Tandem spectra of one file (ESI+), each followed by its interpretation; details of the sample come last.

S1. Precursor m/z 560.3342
560.3358	16	C28H51NO8P+ precursor
545.3387	7
544.3399	27
543.3247	22
542.3268	73	C28H49NO7P+
504.2750	6	C24H43NO8P+
503.2747	18
379.2864	9	C23H39O4+
258.1089	9
185.0791	6
184.0732	100	C5H15NO4P+
125.0001	12	C2H6O4P+
104.1069	63	C5H14NO+
95.0895	5
Interpretation: Probably LPC 20:4;O, C28H50NO8P, as [M+H]+. tR 396 s.

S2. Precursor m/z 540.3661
540.3680	100
522.3594	3	C26H53NO7P+
339.2889	2
185.0762	3
184.0747	48	C5H15NO4P+
125.0002	4	C2H6O4P+
104.1073	22	C5H14NO+
86.0958	2
Interpretation: Likely formula C26H54NO8P ([M+H]+, ion C26H55NO8P+). tR 396 s.

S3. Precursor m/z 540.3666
540.3677	100	C26H55NO8P+ precursor
523.3613	3
522.3522	4
507.4979	2
498.4946	2
185.0754	5
184.0736	48	C5H15NO4P+
166.0640	2	C5H13NO3P+
124.9992	3
105.1113	3
104.1075	21	C5H14NO+
86.0985	2
Interpretation: Composition C26H55NO8P+; not identified further. A better scan would help confirm this. tR 397 s.

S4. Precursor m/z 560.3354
560.3370	8	C28H51NO8P+ precursor
545.3449	10
544.3411	30
543.3289	21
542.3247	72	C28H49NO7P+
524.3160	4
503.2757	4
185.0795	4
184.0742	100	C5H15NO4P+
166.0599	3
124.9993	6
105.1087	5
104.1071	33	C5H14NO+
86.0983	5
Interpretation: Probably LPC 20:4;O, C28H50NO8P, as [M+H]+. tR 398 s.

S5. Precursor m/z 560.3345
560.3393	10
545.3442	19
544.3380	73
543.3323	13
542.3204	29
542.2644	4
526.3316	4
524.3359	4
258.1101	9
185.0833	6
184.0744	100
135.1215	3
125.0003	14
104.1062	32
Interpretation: Ion formula probably C28H51NO8P+. A better scan would help confirm this. tR 399 s.

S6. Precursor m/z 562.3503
562.3428	14
545.3465	33
544.3423	100	C28H51NO7P+
544.2476	4
542.3318	19
526.3254	4
503.2697	5
366.3266	3
185.0796	5
184.0740	62	C5H15NO4P+
105.1104	8
104.1062	28
93.0720	4
Interpretation: A weak lead: PC 20:2, C28H52NO8P, [M+H]+. A better scan would help confirm this. tR 400 s.

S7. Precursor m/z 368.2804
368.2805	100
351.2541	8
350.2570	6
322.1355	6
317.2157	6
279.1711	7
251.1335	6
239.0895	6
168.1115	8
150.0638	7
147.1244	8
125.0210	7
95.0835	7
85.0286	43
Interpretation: Composition C21H38NO4+; not identified further. tR 400 s.

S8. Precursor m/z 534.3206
534.3217	41	C26H49NO8P+ precursor
530.6522	13
516.2951	15
476.2322	22
416.2028	18
339.2999	15
284.1895	15
214.1592	10	C15H20N+
184.0746	100	C5H15NO4P+
181.1190	12
170.0937	13
144.0793	15
131.0871	18	C10H11+
104.1043	21
Interpretation: Ion formula probably C26H49NO8P+. tR 403 s.

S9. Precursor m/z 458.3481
458.3479	100	C25H48NO6+ precursor
400.2743	2
353.2709	2	C21H37O4+
315.2548	7	C18H35O4+
279.2323	6	C18H31O2+
251.2380	5	C17H31O+
233.2311	2
163.1469	3
144.1010	5
111.1209	2
109.1004	3
97.1045	3
85.0284	26	C4H5O2+
83.0483	2
Interpretation: Ion formula probably C25H48NO6+. tR 403 s.

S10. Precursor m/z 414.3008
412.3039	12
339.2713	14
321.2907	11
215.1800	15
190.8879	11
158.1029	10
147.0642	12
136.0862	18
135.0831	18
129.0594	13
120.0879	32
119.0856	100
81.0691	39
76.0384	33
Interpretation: Ion formula probably C26H40NO3+. tR 408 s.

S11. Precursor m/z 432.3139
416.2118	7
415.2152	24
414.3006	16	C26H40NO3+
339.2681	8	C24H35O+
281.1349	21
136.0854	12
135.0795	45
133.0641	7
129.0544	9	C6H9O3+
120.0902	10
119.0863	100	C9H11+
111.0452	8	C6H7O2+
107.0862	11	C8H11+
76.0398	5	C2H6NO2+
Interpretation: Ion formula probably C26H42NO4+. tR 410 s.

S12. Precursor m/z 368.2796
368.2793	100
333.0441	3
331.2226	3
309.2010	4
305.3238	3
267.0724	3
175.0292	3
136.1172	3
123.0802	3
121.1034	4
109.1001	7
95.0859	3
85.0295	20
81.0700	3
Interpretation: Ion formula probably C21H38NO4+. tR 411 s.

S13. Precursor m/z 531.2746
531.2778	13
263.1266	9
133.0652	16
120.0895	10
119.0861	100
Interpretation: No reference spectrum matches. Formula candidates: C25H43N2O8S+ (96% of fragment height). Small ions: 119.0861 C9H11+. tR 412 s.

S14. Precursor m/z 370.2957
370.2963	100	C21H40NO4+ precursor
368.2882	2
312.2310	2
311.2177	4
269.1990	1
209.1910	3	C14H25O+
191.1848	2
144.1026	5	C7H14NO2+
135.1152	3
109.1077	1
85.0286	43	C4H5O2+
81.0626	2
Interpretation: Composition C21H40NO4+; not identified further. A better scan would help confirm this. tR 418 s.

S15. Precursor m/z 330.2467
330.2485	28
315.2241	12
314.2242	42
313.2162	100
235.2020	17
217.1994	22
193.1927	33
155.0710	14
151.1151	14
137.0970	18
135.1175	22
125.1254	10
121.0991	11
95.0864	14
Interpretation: Ion formula probably C18H36NO2S+. A better scan would help confirm this. tR 421 s.

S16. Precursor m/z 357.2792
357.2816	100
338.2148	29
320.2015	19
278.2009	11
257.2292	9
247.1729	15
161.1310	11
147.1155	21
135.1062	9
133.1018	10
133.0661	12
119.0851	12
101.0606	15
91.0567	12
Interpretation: Composition C24H37O2+; not identified further. A better scan would help confirm this. tR 423 s.

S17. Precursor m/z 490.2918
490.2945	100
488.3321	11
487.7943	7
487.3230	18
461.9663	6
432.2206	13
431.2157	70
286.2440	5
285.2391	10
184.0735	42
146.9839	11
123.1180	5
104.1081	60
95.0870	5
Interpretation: A weak lead: LPC 14:0, C22H46NO7P, [M+Na]+. tR 425 s.

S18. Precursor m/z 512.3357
512.3395	37	C24H51NO8P+ precursor
185.0775	5
184.0742	100	C5H15NO4P+
125.0002	11	C2H6O4P+
104.1059	5
Interpretation: A weak lead: LPC 16:0;O, C24H50NO8P, [M+H]+. tR 426 s.

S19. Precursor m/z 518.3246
518.3251	60	C26H49NO7P+ precursor
516.3104	14
457.2343	5
311.2583	3
185.0768	6
184.0743	100	C5H15NO4P+
146.9811	3
125.0008	9	C2H6O4P+
104.1079	18	C5H14NO+
86.0977	8	C5H12N+
Interpretation: Likely formula C26H48NO7P ([M+H]+, ion C26H49NO7P+). tR 430 s.

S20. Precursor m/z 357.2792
357.2769	35	C24H37O2+ precursor
355.2574	6
339.2589	4
229.1973	6	C17H25+
221.1545	5	C14H21O2+
207.1381	4
203.1824	8
181.1240	5	C11H17O2+
175.1505	6
165.1664	4
150.0628	5
149.0602	100	C9H9O2+
121.1006	6
105.0343	8	C7H5O+
Interpretation: Ion formula probably C24H37O2+. tR 431 s.

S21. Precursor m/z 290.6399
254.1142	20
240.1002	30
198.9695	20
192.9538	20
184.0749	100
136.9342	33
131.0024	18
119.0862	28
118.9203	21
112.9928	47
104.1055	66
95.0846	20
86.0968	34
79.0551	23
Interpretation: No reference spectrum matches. No formula scored well. Small ions: 86.0968 C5H12N+, 79.0551 C6H7+. tR 434 s.

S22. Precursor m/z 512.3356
512.3362	97	C24H51NO8P+ precursor
510.3373	4
509.3326	6
495.3335	3
494.3283	4	C24H49NO7P+
185.0746	5
184.0737	100	C5H15NO4P+
125.0004	11	C2H6O4P+
105.1112	4
104.1074	61	C5H14NO+
86.0976	9	C5H12N+
Interpretation: A weak lead: LPC 16:0;O, C24H50NO8P, [M+H]+. tR 435 s.

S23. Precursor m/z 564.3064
564.3074	100	C28H48NNaO7P+ precursor
561.2902	9
551.1016	3
507.2129	3
506.2343	16
505.2342	50	C25H39NaO7P+
484.3042	5
187.1562	5
184.0734	5
178.0747	3
146.9800	6
104.1075	31	C5H14NO+
87.0960	4
86.0986	14
Interpretation: Probably LPC 20:5, C28H48NO7P, as [M+Na]+. tR 435 s.

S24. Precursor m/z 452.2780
452.2776	45	C21H43NO7P+ precursor
435.2733	4
434.2719	17
392.2251	7
312.2639	14
311.2595	100	C19H35O3+
280.2634	11	C18H34NO+
237.2299	4
216.0596	5
198.0569	6
184.0727	9
155.0090	8
104.1064	13
95.0857	5	C7H11+
Interpretation: Composition C21H43NO7P+; not identified further. A better scan would help confirm this. tR 436 s.

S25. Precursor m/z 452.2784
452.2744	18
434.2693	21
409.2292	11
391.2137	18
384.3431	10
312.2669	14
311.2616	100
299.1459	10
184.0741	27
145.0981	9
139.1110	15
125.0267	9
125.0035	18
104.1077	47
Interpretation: Composition C21H43NO7P+; not identified further. tR 437 s.

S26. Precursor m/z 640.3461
640.3480	78	C29H55NO12P+ precursor
623.3369	14
622.3346	38	C29H53NO11P+
605.3290	17
604.3283	59	C29H51NO10P+
586.3139	18
557.3094	18
556.3066	77	C28H47NO8P+
338.2803	23
337.2740	100	C21H37O3+
206.1018	13
188.0912	48
152.0720	28	C8H10NO2+
140.0701	15
Interpretation: Tentatively CCCCCC=CCC=CCCCCCCCC(=O)OCC(O)COP(=O)(O)OCCNCC1(O)OCC(O)C(O)C1O or a related isomer (C29H54NO12P, [M+H]+). tR 440 s.
Ranked candidates for C29H54NO12P [M+H]+: 0.34 CCCCCC=CCC=CCCCCCCCC(=O)OCC(O)COP(=O)(O)OCCNCC1(O)OCC(O)C(O)C1O | 0.27 CCCCCC=CCC=CCCCCCCCC(=O)OC(CO)COP(=O)(O)OCCNCC1(O)OCC(O)C(O)C1O | 0.06 Hexosyl LPE 18:2, CCCCCC=CCC=CCCCCCCCC(=O)OC(CO)COP(=O)(O)OCCNC1OC(CO)C(O)C(O)C1O | 0.33 something else

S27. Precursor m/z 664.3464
664.3445	93	C31H55NO12P+ precursor
661.2465	21
648.3567	17
646.3349	39	C31H53NO11P+
629.3272	17
628.3249	42	C31H51NO10P+
581.3096	35
580.3054	100	C30H47NO8P+
562.2980	23
361.2729	53
188.0931	80	C8H14NO4+
152.0707	24	C8H10NO2+
140.0695	17
122.0608	21	C7H8NO+
Interpretation: Likely formula C31H54NO12P ([M+H]+, ion C31H55NO12P+). tR 445 s.
Ranked candidates for C31H54NO12P [M+H]+: 0.08 CCCCCC=CCC=CCC=CCC=CCCCC(=O)OC(CO)COP(=O)(O)OCCNCC1(O)OCC(O)C(O)C1O (in silico) | 0.06 CCCCCC=CCC=CCC=CCC=CCCCC(=O)OCC(O)COP(=O)(O)OCCNCC1(O)OCC(O)C(O)C1O (in silico) | 0.86 something else

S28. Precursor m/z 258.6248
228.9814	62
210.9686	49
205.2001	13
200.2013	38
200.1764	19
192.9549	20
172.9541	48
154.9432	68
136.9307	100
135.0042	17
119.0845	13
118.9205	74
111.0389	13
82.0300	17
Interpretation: Reads as inorganic or metal-containing ion. tR 445 s.

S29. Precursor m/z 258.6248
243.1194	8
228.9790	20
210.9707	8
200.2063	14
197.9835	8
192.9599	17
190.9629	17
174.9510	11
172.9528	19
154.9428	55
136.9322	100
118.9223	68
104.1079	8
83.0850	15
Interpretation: Reads as inorganic or metal-containing ion. tR 446 s.

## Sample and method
Sample origin: Homo sapiens
Instrument: maXis 4G
Preparation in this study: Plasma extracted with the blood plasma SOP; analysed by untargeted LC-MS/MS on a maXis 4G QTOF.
Material: blood plasma
Clinical group: healthy
Study: Nobel twin study blood plasma
Repository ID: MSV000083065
